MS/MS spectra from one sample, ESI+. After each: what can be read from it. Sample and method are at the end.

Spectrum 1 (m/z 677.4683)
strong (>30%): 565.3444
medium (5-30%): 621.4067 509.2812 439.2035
Best ion formula, uncertain: C43H66O4P+. Retention time: 3728 s.
Peak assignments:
439.2035: C26H32O4P+
509.2812: C31H42O4P+
565.3444: C35H50O4P+
621.4067: C39H58O4P+ (C4H8 lost)

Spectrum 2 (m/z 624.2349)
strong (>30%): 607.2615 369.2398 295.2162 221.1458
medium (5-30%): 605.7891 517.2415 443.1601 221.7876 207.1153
Likely siloxane background ion. A better scan would help confirm this. Retention time: 3730 s.

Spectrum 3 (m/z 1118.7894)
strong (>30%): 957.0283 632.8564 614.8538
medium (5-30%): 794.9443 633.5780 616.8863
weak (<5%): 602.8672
Ion formula C60H112NO17+; adduct and structure open. A better scan would help confirm this. Much of the strong signal is not assigned to this ion. Retention time: 3730 s.

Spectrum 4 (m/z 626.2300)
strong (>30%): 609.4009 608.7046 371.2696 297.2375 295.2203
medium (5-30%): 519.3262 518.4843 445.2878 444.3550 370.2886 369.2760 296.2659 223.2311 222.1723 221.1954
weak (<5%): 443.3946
Likely siloxane background ion. A better scan would help confirm this. Retention time: 3731 s.

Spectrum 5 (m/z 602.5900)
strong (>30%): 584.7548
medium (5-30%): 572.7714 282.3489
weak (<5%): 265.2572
Best ion formula, uncertain: C40H76NO2+. A better scan would help confirm this. Much of the strong signal is not assigned to this ion. Retention time: 3733 s.

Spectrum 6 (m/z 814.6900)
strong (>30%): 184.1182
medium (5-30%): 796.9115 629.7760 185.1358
Best ion formula, uncertain: C51H92NO6+. Much of the strong signal is not assigned to this ion. Retention time: 3736 s.

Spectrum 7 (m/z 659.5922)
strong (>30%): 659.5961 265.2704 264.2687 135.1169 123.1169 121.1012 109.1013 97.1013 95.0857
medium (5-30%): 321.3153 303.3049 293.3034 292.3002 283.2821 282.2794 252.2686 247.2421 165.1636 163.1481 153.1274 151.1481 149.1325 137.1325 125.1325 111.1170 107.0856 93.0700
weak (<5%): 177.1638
Best ion formula, uncertain: C43H79O4+. Retention time: 3739 s.
Peak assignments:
93.0700: C7H9+
95.0857: C7H11+
97.1013: C7H13+
107.0856: C8H11+
109.1013: C8H13+
111.1170: C8H15+
121.1012: C9H13+
123.1169: C9H15+
125.1325: C9H17+
135.1169: C10H15+
137.1325: C10H17+
149.1325: C11H17+
151.1481: C11H19+
153.1274: C10H17O+
163.1481: C12H19+
165.1636: C12H21+
177.1638: C13H21+
247.2421: C18H31+
303.3049: C22H39+
321.3153: C22H41O+
659.5961: C43H79O4+ (precursor)

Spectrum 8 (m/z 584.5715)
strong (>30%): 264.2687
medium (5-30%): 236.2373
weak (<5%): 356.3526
Best ion formula, uncertain: C40H74NO+. Retention time: 3740 s.
Peak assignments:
236.2373: C16H30N+
264.2687: C18H34N+

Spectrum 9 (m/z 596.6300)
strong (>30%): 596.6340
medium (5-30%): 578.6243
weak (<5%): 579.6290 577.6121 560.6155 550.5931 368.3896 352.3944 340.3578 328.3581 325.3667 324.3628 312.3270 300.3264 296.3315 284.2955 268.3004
Ion C39H82NO2+, likely [M+H]+ of C39H81NO2; structure open. Retention time: 3741 s.
Peak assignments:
268.3004: C18H38N+
284.2955: C18H38NO+
296.3315: C20H42N+
300.3264: C19H42NO+
312.3270: C20H42NO+
324.3628: C22H46N+
328.3581: C21H46NO+
340.3578: C22H46NO+
352.3944: C24H50N+
368.3896: C24H50NO+
550.5931: C37H76NO+ (C2H6O lost)
560.6155: C39H78N+ (2 H2O lost)
578.6243: C39H80NO+ (H2O lost)
596.6340: C39H82NO2+ (precursor)

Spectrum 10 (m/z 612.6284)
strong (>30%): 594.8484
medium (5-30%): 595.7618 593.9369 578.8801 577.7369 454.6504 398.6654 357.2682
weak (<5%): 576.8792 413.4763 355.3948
Best ion formula, uncertain: C39H82NO3+. A better scan would help confirm this. Much of the strong signal is not assigned to this ion. Retention time: 3744 s.

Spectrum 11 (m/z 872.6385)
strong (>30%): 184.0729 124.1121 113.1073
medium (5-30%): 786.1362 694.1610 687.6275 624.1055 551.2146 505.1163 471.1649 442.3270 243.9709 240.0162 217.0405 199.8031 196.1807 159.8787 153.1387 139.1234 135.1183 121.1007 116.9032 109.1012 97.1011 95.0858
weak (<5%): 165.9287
Ion C48H91NO10P+, likely [M+H]+ of C48H90NO10P; structure open. Retention time: 3744 s.
Peak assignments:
95.0858: C7H11+
97.1011: C7H13+
109.1012: C8H13+
121.1007: C9H13+
124.1121: C8H14N+
184.0729: C5H15NO4P+
442.3270: C21H49NO6P+
687.6275: C45H83O4+

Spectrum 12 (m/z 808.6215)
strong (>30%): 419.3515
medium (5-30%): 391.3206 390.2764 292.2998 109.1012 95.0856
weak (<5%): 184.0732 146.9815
Best ion formula, uncertain: C47H87NO7P+. Class: Glycerophospholipids. Retention time: 3747 s.
Peak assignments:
95.0856: C7H11+
109.1012: C8H13+
184.0732: C5H15NO4P+
292.2998: C20H38N+
390.2764: C20H41NO4P+
391.3206: C25H43O3+
419.3515: C27H47O3+

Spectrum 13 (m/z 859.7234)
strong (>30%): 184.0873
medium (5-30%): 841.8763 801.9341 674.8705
Likely the lipid SM 44:1;O3 (C49H99N2O7P, [M+H]+). A better scan would help confirm this. Retention time: 3748 s.

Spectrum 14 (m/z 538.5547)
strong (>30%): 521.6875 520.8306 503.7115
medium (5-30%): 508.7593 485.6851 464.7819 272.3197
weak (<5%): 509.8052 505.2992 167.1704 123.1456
Ion formula C35H72NO2+; adduct and structure open. A better scan would help confirm this. Retention time: 3751 s.

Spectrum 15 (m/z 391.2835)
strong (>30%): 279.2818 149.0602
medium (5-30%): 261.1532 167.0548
Best ion formula, uncertain: C24H39O4+. Much of the strong signal is not assigned to this ion. Retention time: 3752 s.

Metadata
Sample origin: Homo sapiens
MS platform: LTQ Orbitrap Velos
Study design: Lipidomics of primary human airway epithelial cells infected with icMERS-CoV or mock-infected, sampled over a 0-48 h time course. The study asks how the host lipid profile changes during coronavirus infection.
Material: primary human airway epithelial cells
Treatment: mock infection
Time: 24 h
Method: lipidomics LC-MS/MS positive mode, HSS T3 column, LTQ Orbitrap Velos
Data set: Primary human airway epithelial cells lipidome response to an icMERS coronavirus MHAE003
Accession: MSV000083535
